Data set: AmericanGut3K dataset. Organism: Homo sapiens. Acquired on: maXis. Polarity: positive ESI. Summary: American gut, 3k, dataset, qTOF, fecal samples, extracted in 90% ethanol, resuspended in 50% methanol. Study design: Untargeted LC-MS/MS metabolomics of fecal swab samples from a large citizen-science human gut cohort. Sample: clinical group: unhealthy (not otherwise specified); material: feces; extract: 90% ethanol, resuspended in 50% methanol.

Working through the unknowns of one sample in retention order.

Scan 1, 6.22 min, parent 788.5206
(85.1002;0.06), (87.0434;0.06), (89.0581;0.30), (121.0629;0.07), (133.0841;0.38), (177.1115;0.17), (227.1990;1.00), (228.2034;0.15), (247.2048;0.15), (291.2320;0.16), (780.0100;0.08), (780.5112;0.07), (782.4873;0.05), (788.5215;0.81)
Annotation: Low-mass fragments fit 87.0434 C4H7O2+, 85.1002 C6H13+.

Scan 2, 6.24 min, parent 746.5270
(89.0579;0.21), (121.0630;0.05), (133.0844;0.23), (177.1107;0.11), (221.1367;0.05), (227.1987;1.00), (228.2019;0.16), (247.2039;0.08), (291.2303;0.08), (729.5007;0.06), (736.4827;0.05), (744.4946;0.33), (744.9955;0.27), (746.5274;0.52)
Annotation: C36H76NO14+; most likely C36H72O14 as [M+NH4]+. No structure assigned.

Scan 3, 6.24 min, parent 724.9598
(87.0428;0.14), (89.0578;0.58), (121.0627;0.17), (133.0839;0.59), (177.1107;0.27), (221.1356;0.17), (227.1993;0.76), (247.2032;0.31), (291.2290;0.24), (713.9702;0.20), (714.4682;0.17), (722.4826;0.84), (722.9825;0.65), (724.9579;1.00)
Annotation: Unassigned.
